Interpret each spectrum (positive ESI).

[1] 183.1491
72.0815   100 = C4H10N+
84.9584   15
85.0653   5 = C5H9O+
97.9690   12
113.9637   5
Best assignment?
Tentative composition C10H19N2O+. Elutes at 233 s.

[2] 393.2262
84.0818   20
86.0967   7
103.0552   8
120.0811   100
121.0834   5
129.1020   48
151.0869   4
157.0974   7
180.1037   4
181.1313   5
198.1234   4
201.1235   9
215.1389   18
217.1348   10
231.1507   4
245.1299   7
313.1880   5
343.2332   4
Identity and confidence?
Fragments with one fitting formula: 157.0974 C7H13N2O2+, 129.1020 C6H13N2O+, 120.0811 C8H10N+, 86.0967 C5H12N+. Formula: undetermined. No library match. Elutes at 221 s.

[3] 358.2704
75.0577   5
86.0965   100 = C5H12N+
130.0681   10
132.1032   5
177.1077   5
199.1807   36 = C11H23N2O+
200.1777   6
206.1185   6
235.1444   6
245.0846   6
245.1843   16
258.1115   5
Identity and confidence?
[M+H]+ of C18H35N3O4; a weak lead is Leu-Leu-Ile, CCC(C)C(NC(=O)C(CC(C)C)NC(=O)C(N)CC(C)C)C(=O)O or something close to it. This scan alone may not settle the call. Elutes at 224 s.
Possible structures for C18H35N3O4 [M+H]+ (probability): 0.12 Leu-leu-leu, CC(C)CC(N)C(=O)NC(CC(C)C)C(=O)NC(CC(C)C)C(=O)O; 0.03 Leu-Leu-Ile, CCC(C)C(NC(=O)C(CC(C)C)NC(=O)C(N)CC(C)C)C(=O)O; 0.03 Ile-Ile-Ile, CCC(C)C(N)C(=O)NC(C(=O)NC(C(=O)O)C(C)CC)C(C)CC; 0.82 other

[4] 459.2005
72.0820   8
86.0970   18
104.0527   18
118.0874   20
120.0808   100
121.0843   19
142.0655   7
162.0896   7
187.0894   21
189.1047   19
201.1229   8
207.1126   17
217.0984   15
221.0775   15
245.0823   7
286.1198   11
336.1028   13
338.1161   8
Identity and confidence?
Fragments with one fitting formula: 142.0655 C10H8N+, 120.0808 C8H10N+, 86.0970 C5H12N+. Formula: undetermined. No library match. Elutes at 223 s.

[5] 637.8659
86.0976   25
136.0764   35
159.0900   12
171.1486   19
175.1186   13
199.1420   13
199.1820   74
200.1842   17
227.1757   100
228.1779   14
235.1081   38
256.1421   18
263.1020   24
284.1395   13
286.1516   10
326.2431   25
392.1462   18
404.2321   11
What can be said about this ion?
Formula: undetermined. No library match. Elutes at 239 s.

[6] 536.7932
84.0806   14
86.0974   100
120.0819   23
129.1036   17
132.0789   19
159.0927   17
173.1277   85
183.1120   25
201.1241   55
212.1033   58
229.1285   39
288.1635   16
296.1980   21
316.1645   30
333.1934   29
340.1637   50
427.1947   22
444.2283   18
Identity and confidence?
Fragments with one fitting formula: 84.0806 C5H10N+. Formula: undetermined. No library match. Elutes at 208 s.

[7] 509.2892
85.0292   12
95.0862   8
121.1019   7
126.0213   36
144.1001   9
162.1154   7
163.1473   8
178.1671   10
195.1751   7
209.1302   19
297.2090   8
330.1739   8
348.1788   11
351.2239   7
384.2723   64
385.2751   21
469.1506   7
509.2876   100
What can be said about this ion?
Ion C23H45N2O8S+, likely [M+H]+ of C23H44N2O8S; structure open. Elutes at 252 s.

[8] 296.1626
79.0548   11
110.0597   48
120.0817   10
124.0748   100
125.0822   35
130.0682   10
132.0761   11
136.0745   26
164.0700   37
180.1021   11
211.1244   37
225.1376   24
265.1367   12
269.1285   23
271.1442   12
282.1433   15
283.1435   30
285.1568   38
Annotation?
Fragments with one fitting formula: 125.0822 C5H9N4+, 110.0597 C6H8NO+, 79.0548 C6H7+. Formula: undetermined. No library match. Elutes at 256 s.

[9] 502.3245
70.0666   9
86.0970   100 = C5H12N+
110.0708   8 = C5H8N3+
120.0805   34 = C8H10N+
136.0771   14
143.1167   11
145.0599   9 = C5H9N2O3+
148.0044   24
199.1829   21
201.1234   10 = C9H17N2O3+
212.1403   10
227.1758   10 = C12H23N2O2+
240.1339   91 = C11H18N3O3+
241.1355   14
245.1841   20
258.1435   33
343.2322   14
444.1654   12
What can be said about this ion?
Tentative composition C23H44N5O7+. This scan alone may not settle the call. Elutes at 224 s.

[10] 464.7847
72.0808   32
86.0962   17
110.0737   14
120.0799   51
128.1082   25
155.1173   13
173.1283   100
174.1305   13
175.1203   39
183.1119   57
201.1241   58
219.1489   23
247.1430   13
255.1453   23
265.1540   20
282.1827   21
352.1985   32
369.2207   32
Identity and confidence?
Fragments with one fitting formula: 173.1283 C8H17N2O2+, 86.0962 C5H12N+, 72.0808 C4H10N+. Formula: undetermined. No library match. Elutes at 207 s.

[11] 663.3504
70.0659   5 = C4H8N+
86.0995   3
136.0751   17 = C8H10NO+
137.0817   3
171.1488   17 = C9H19N2O+
173.0931   5 = C7H13N2O3+
188.0701   6 = C11H10NO2+
199.1434   12 = C10H19N2O2+
205.0974   9 = C11H13N2O2+
233.1308   5
261.1234   4
263.1366   5
284.1530   4
302.1501   100 = C16H20N3O3+
303.1536   16
415.2582   7 = C24H35N2O4+
465.2123   17 = C25H29N4O5+
622.0312   8
Identity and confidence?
[M+H]+ of C35H46N6O7; probably Tynorphin, CC(C)C(N)C(=O)NC(C(=O)NC(Cc1ccc(O)cc1)C(=O)N1CCCC1C(=O)NC(Cc1c[nH]c2ccccc12)C(=O)O)C(C)C or a near isomer. Likely class: Polypeptides. Elutes at 232 s.
Possible structures for C35H46N6O7 [M+H]+ (probability): 0.73 Tynorphin, CC(C)C(N)C(=O)NC(C(=O)NC(Cc1ccc(O)cc1)C(=O)N1CCCC1C(=O)NC(Cc1c[nH]c2ccccc12)C(=O)O)C(C)C; 0.27 other

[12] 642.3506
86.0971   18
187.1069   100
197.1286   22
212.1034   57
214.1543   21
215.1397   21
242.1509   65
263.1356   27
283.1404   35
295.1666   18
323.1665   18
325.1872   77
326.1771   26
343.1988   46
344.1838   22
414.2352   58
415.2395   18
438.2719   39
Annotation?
Tentative composition C32H52NO12+. This spectrum alone may not be enough to confirm it. Elutes at 209 s.

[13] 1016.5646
173.0927   17 = C7H13N2O3+
229.0941   16
344.1209   33
457.2054   21
540.2422   20
541.2350   19
558.2495   54
559.2495   18
653.3215   25
671.3333   39
754.3752   24
755.3723   27 = C35H55N4O14+
772.3815   24
867.4568   20
868.4595   34
885.4644   21
886.4774   19
1016.5590   100 = precursor
Best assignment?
Tentative composition C44H78N11O16+. Elutes at 238 s.

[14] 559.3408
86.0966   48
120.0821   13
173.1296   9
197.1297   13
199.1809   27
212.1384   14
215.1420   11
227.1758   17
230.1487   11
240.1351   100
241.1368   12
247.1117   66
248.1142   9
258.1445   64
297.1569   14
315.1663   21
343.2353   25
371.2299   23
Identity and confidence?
Fragments with one fitting formula: 86.0966 C5H12N+. Formula: undetermined. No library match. Elutes at 212 s.

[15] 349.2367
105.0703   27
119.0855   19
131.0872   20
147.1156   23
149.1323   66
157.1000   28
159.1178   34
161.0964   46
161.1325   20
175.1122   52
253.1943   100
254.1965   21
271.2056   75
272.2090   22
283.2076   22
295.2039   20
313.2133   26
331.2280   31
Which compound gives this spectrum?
Losses from the precursor: 3 H2O to 295.2039. Tentative formulas, best first: C21H33O4+ 0.94. If right, neutral C21H32O4, [M+H]+. Under C21H33O4+: main product ions: 331.2280 C21H31O3+, 271.2056 C19H27O+, 253.1943 C19H25+, 175.1122 C12H15O+, 161.1325 C12H17+, 161.0964 C11H13O+, 159.1178 C12H15+, 149.1323 C11H17+, 119.0855 C9H11+, 105.0703 C8H9+. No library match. Elutes at 236 s.

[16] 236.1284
84.9601   5
103.0549   5 = C8H7+
105.0691   5 = C8H9+
116.9999   5
120.0814   100 = C8H10N+
121.0839   13
145.0318   4
166.0874   8
184.0111   4
189.0201   11
207.0320   17
Identity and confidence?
Tentative composition C13H18NO3+. This spectrum alone may not be enough to confirm it. Elutes at 246 s.
Possible structures for C13H17NO3 [M+H]+ (probability): 0.36 Phe-C4:0, CCCC(=O)NC(Cc1ccccc1)C(=O)O; 0.04 2-(2-methylpropanoylamino)-3-phenylpropanoic acid, CC(C)C(=O)NC(Cc1ccccc1)C(=O)O; 0.60 other

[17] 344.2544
72.0818   26
84.0805   10 = C5H10N+
86.0966   100 = C5H12N+
105.0327   7 = C7H5O+
110.0712   7 = C5H8N3+
120.0796   5
121.0838   5
129.1034   4
132.1008   12
144.0806   4 = C10H10N+
155.0834   4
169.0981   4
185.1655   34 = C10H21N2O+
188.1109   4
199.1785   15
213.1593   6 = C11H21N2O2+
231.1703   4 = C11H23N2O3+
245.1868   8 = C12H25N2O3+
Best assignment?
[M+H]+ of C17H33N3O4; a weak lead is Val-Leu-Ile, CCC(C)C(NC(=O)C(CC(C)C)NC(=O)C(N)C(C)C)C(=O)O or something close to it. Elutes at 205 s.
Possible structures for C17H33N3O4 [M+H]+ (probability): 0.06 Val-Ile-Ile, CCC(C)C(NC(=O)C(NC(=O)C(N)C(C)C)C(C)CC)C(=O)O; 0.04 Val-Ile-Leu, CCC(C)C(NC(=O)C(N)C(C)C)C(=O)NC(CC(C)C)C(=O)O; 0.03 Val-Leu-Ile, CCC(C)C(NC(=O)C(CC(C)C)NC(=O)C(N)C(C)C)C(=O)O; 0.87 other

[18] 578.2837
70.0668   25
86.0973   26 = C5H12N+
120.0825   27
136.0764   21 = C8H10NO+
166.0873   17 = C9H12NO2+
173.0905   11
185.0944   14 = C11H11N3+•
201.1255   13 = C12H15N3+•
203.1047   100 = C11H13N3O+•
204.1019   11 = C12H14NO2+
215.1357   13
229.1497   9
231.1171   9 = C18H15+
235.1082   79 = C12H15N2O3+
236.1107   12
249.1244   8
263.1029   30 = C13H15N2O4+
286.1501   11
Best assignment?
Ion C27H40N5O9+, likely [M+H]+ of C27H39N5O9; structure open. Likely class: Polypeptides. This scan alone may not settle the call. Elutes at 207 s.
Possible structures for C27H39N5O9 [M+H]+ (probability): 0.09 CC(C)CC(NC(=O)C(Cc1ccccc1)NC(=O)C(N)CC(=O)O)C(=O)N1CCCC1C(=O)NC(CO)C(=O)O (in silico); 0.06 CCC(C)C(NC(=O)C(Cc1ccccc1)NC(=O)C(N)CC(=O)O)C(=O)N1CCCC1C(=O)NC(CO)C(=O)O (in silico); 0.85 other

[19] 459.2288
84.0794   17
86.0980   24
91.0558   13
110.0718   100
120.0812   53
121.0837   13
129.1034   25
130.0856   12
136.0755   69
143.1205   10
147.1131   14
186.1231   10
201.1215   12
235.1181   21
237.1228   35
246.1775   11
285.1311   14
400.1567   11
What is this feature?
Fragments with one fitting formula: 147.1131 C6H15N2O2+, 136.0755 C8H10NO+, 120.0812 C8H10N+. Formula: undetermined. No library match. Elutes at 212 s.

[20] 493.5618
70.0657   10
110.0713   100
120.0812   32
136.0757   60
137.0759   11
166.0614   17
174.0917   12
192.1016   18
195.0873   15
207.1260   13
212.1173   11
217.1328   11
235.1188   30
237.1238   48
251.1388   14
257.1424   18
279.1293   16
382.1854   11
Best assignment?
Fragments with one fitting formula: 136.0757 C8H10NO+, 120.0812 C8H10N+, 110.0713 C5H8N3+, 70.0657 C4H8N+. Formula: undetermined. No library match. Elutes at 218 s.

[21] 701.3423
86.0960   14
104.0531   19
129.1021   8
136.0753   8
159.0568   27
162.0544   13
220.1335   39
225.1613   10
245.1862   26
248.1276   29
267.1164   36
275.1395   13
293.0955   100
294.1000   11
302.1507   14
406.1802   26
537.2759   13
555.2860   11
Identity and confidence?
Losses from the precursor: C6H10O4 to 555.2860. Fragments with one fitting formula: 136.0753 C8H10NO+, 129.1021 C6H13N2O+, 86.0960 C5H12N+. Tentative formulas, best first: C39H44F3N6O3+ 0.46. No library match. Elutes at 217 s.

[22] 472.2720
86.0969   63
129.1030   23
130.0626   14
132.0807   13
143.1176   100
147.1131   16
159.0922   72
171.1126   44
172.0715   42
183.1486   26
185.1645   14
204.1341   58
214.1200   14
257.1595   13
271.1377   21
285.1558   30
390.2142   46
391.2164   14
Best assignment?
Fragments with one fitting formula: 172.0715 C6H10N3O3+, 171.1126 C8H15N2O2+, 159.0922 C10H11N2+, 147.1131 C6H15N2O2+, 143.1176 C7H15N2O+, 132.0807 C9H10N+, 86.0969 C5H12N+. Formula: undetermined. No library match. Elutes at 220 s.

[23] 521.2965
86.0968   32 = C5H12N+
120.0800   74 = C8H10N+
121.0863   15
129.1049   10
132.1024   14 = C6H14NO2+
136.0777   9
143.1210   18
155.0831   17
157.0954   9
180.0996   9
215.1390   24 = C10H19N2O3+
245.1898   11 = C17H25O+
249.1243   37 = C13H17N2O3+
277.1186   72 = C14H17N2O4+
278.1211   10
298.1755   11 = C14H24N3O4+
485.1499   56
503.1620   100
Annotation?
Tentative composition C26H41N4O7+. Elutes at 235 s.

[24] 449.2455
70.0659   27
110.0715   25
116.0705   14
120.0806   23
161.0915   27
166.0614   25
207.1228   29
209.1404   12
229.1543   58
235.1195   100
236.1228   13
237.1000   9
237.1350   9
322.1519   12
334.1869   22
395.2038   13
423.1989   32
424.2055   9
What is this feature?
Likely magnesium adduct ion: MgC17H37N4O8+. Elutes at 221 s.

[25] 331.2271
105.0706   28 = C8H9+
109.1021   29 = C8H13+
119.0862   20 = C9H11+
145.1012   30 = C11H13+
147.1189   23
149.0606   27 = C9H9O2+
149.1315   22
157.1014   24 = C12H13+
159.1154   29
161.0970   59 = C11H13O+
171.1159   23 = C13H15+
175.1126   22 = C12H15O+
253.1972   100
254.1989   22
271.2050   54 = C19H27O+
295.2065   25 = C21H27O+
313.2129   24
331.2279   38 = precursor
Annotation?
Ion C21H31O3+, likely [M+H]+ of C21H30O3; structure open. This scan alone may not settle the call. Elutes at 236 s.
Possible structures for C21H30O3 [M+H]+ (probability): 0.32 Dehydroepiandrosterone acetate, CC(=O)OC1CCC2(C)C(=CCC3C4CCC(=O)C4(C)CCC32)C1; 0.68 other

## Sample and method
Sample origin: Acinonyx jubatus
MS platform: maXis
Time: day 1 of diet change
Health: healthy
Material: feces
Data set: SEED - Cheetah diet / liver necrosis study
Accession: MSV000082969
